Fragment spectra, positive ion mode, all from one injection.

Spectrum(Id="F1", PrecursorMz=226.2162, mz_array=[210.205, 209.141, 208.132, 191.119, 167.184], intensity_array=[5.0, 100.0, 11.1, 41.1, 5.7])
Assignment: The ion is C14H28NO+. A better scan would help confirm this. Some main peaks are unassigned, so the spectrum may be mixed. Elutes at 29.2 min.

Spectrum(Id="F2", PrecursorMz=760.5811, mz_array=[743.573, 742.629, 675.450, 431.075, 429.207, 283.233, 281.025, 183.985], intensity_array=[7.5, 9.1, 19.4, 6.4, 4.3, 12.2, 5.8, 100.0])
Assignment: Ion formula probably C42H83NO8P+. A better scan would help confirm this. Some main peaks are unassigned, so the spectrum may be mixed. Elutes at 31.6 min.

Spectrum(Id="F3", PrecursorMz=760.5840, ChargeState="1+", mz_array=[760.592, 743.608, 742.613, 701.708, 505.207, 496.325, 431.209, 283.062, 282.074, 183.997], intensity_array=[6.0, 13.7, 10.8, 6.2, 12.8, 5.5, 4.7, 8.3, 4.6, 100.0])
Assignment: Ion formula probably C42H83NO8P+. Some main peaks are unassigned, so the spectrum may be mixed. Elutes at 29.2 min.

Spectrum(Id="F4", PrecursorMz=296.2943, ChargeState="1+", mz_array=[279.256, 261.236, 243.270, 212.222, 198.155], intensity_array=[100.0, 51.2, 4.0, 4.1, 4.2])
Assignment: Ion formula probably C19H38NO+. Elutes at 29.1 min.

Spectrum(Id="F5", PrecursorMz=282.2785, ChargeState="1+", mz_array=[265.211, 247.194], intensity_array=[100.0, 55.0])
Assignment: Ion formula probably C18H36NO+. A better scan would help confirm this. Some main peaks are unassigned, so the spectrum may be mixed. Elutes at 30.2 min.

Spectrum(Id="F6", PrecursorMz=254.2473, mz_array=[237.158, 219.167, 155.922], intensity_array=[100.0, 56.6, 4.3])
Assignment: The ion is C16H32NO+. A better scan would help confirm this. Some main peaks are unassigned, so the spectrum may be mixed. Elutes at 30.2 min.

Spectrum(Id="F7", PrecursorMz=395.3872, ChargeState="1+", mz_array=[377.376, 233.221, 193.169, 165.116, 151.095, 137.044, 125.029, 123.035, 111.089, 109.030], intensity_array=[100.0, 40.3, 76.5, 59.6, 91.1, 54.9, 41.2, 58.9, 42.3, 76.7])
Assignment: A weak lead: FA 26:1, C26H50O2, [M+H]+. Some main peaks are unassigned, so the spectrum may be mixed. Elutes at 29.8 min.

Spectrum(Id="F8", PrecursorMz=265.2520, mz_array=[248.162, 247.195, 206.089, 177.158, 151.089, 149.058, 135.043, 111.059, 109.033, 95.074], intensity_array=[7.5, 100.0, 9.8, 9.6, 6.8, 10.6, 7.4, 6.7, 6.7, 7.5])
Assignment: The ion is C18H33O+. A better scan would help confirm this. Some main peaks are unassigned, so the spectrum may be mixed. Elutes at 31.3 min.

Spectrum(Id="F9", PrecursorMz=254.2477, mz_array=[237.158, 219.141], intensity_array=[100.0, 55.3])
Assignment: The ion is C16H32NO+. A better scan would help confirm this. Some main peaks are unassigned, so the spectrum may be mixed. Elutes at 29.1 min.

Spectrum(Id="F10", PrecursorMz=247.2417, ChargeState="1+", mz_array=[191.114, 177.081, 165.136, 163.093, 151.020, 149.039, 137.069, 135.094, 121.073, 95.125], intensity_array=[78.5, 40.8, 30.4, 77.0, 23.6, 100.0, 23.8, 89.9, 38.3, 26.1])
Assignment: The ion is C18H31+. A better scan would help confirm this. Some main peaks are unassigned, so the spectrum may be mixed. Elutes at 30.1 min.

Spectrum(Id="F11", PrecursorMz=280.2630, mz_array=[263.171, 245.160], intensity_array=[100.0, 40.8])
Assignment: The ion is C18H34NO+. A better scan would help confirm this. Some main peaks are unassigned, so the spectrum may be mixed. Elutes at 31.7 min.

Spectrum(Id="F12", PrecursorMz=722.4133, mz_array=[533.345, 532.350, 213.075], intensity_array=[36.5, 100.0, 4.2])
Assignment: [M+Na]+ of C42H57N3O6; best candidate, uncertain: Antioxidant TH-1790, Cc1cc(C(C)(C)C)c(O)c(C)c1Cn1c(=O)n(Cc2c(C)cc(C(C)(C)C)c(O)c2C)c(=O)n(Cc2c(C)cc(C(C)(C)C)c(O)c2C)c1=O. Class: Benzene and substituted derivatives. A better scan would help confirm this. (p = 0.53). Elutes at 30.4 min.
Chance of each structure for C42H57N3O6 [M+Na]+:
Antioxidant TH-1790, Cc1cc(C(C)(C)C)c(O)c(C)c1Cn1c(=O)n(Cc2c(C)cc(C(C)(C)C)c(O)c2C)c(=O)n(Cc2c(C)cc(C(C)(C)C)c(O)c2C)c1=O: 53%
CCc1cc(Cn2c(=O)n(Cc3cc(CC)c(O)c(C(C)(C)C)c3)c(=O)n(Cc3cc(CC)c(O)c(C(C)(C)C)c3)c2=O)cc(C(C)(C)C)c1O: 3%
CC(C)c1cc(Cn2c(=O)n(Cc3cc(C(C)C)c(O)c(C(C)C)c3)c(=O)n(Cc3cc(C(C)C)c(O)c(C(C)C)c3)c2=O)cc(C(C)C)c1O: 3%
other: 41%
Peak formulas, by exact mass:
213.075 C10H13O5+
532.350 C31H47N3NaO3+

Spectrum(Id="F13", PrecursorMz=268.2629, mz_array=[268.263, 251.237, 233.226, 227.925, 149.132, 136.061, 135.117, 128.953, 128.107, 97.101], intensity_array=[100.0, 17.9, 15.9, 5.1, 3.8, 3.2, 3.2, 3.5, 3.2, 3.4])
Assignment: A weak lead: FA 17:1 amide, C17H33NO, [M+H]+. (p = 0.59). Elutes at 30.1 min.
Peak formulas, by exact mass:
97.101 C7H13+
128.107 C7H14NO+
135.117 C10H15+
233.226 C17H29+
251.237 C17H31O+
268.263 C17H34NO+ precursor

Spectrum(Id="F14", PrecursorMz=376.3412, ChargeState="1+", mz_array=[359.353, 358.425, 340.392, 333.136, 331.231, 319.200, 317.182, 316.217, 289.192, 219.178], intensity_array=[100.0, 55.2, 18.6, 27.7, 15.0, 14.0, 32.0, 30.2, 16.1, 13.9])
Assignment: Ion formula probably C21H46NO4+. A better scan would help confirm this. Elutes at 30.9 min.

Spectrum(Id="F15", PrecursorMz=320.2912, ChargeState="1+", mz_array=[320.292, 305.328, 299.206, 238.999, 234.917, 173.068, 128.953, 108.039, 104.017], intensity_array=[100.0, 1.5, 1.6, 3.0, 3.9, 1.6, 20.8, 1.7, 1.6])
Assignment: Ion formula probably C19H39NNaO+. This ion alone may not settle the call. Elutes at 30.9 min.

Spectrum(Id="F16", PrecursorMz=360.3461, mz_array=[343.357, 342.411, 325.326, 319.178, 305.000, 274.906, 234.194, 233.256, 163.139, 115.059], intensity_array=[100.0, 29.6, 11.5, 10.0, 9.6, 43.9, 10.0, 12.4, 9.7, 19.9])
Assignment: Ion formula probably C21H46NO3+. Some main peaks are unassigned, so the spectrum may be mixed. Elutes at 29.6 min.

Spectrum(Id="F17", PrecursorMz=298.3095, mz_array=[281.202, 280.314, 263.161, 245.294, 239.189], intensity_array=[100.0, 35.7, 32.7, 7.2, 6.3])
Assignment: The ion is C19H40NO+. Elutes at 29.8 min.

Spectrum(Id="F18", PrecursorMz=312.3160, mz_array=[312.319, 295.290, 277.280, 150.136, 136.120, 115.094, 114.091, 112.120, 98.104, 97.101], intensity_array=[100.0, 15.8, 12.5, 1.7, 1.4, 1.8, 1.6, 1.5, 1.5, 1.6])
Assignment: Neutral losses: NH3 to 295.290, H2O + NH3 to 277.280. Small ions: 97.101 C7H13+. Elutes at 30.3 min.

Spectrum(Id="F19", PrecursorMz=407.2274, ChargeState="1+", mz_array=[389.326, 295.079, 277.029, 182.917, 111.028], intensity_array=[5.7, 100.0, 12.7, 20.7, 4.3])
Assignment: The ion is C20H39O4S2+. A better scan would help confirm this. Some main peaks are unassigned, so the spectrum may be mixed. Elutes at 30.1 min.

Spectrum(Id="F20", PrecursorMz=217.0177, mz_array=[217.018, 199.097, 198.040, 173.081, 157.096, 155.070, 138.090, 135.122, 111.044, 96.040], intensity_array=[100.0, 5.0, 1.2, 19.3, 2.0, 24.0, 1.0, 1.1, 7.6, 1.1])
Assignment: Small ions: 111.044 C6H7O2+. Elutes at 31.2 min.

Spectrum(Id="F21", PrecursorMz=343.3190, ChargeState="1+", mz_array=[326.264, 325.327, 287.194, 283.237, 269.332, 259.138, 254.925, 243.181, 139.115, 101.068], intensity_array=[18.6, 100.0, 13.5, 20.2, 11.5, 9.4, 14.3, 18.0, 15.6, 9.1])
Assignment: Ion formula probably C21H43O3+. A better scan would help confirm this. Some main peaks are unassigned, so the spectrum may be mixed. Elutes at 29.5 min.

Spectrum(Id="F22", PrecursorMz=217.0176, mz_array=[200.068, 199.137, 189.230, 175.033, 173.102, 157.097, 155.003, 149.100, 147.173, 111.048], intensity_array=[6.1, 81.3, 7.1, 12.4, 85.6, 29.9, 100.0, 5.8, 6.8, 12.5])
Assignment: No confident match or formula. Elutes at 30.0 min.

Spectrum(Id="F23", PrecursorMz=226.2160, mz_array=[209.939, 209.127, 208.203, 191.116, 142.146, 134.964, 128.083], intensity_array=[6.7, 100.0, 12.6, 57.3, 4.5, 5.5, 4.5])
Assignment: The ion is C14H28NO+. A better scan would help confirm this. Some main peaks are unassigned, so the spectrum may be mixed. Elutes at 30.6 min.

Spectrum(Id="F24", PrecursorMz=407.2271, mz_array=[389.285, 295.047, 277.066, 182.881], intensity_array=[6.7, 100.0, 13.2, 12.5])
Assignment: The ion is C20H39O4S2+. A better scan would help confirm this. Some main peaks are unassigned, so the spectrum may be mixed. Elutes at 31.2 min.

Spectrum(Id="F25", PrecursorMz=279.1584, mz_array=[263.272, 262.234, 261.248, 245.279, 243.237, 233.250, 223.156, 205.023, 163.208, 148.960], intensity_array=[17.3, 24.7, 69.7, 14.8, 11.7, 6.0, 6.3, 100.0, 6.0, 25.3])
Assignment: Ion formula probably C16H23O4+. Some main peaks are unassigned, so the spectrum may be mixed. Elutes at 30.6 min.

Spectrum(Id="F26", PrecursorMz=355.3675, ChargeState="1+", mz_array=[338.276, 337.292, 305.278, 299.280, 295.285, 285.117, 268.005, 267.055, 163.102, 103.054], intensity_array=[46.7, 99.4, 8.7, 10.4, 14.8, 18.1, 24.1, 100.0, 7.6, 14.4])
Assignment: Likely siloxane background ion. A better scan would help confirm this. (p = 0.93). Elutes at 30.3 min.

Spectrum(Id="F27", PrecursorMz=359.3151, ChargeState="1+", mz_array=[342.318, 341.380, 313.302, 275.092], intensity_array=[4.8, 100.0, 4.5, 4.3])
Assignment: Ion formula probably C21H43O4+. A better scan would help confirm this. Some main peaks are unassigned, so the spectrum may be mixed. Elutes at 30.8 min.

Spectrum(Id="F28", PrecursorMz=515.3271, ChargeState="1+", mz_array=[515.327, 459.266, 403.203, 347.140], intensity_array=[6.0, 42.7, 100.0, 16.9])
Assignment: Likely formula C31H47O4P ([M+H]+, ion C31H48O4P+). (p = 0.85). Elutes at 31.5 min.
Peak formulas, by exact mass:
347.140 C19H24O4P+
403.203 C23H32O4P+
459.266 C27H40O4P+
515.327 C31H48O4P+ precursor

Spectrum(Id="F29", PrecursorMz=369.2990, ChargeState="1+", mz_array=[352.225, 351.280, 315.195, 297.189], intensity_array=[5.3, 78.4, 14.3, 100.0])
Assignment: Ion formula probably C22H41O4+. A better scan would help confirm this. Some main peaks are unassigned, so the spectrum may be mixed. Elutes at 31.6 min.

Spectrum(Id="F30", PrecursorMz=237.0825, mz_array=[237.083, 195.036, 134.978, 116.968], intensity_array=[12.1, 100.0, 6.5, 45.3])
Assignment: Reads as calcium adduct ion (CaC8H21O3S+). (p = 0.93). Elutes at 30.5 min.

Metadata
Organism or sample type: Homo sapiens
Acquired on: LTQ Orbitrap Velos
Sample metadata: method: lipidomics, positive mode; treatment: MERS-CoV expressing RFP infection; time: 3 hours; material: Calu-3 2B4 cells
Project: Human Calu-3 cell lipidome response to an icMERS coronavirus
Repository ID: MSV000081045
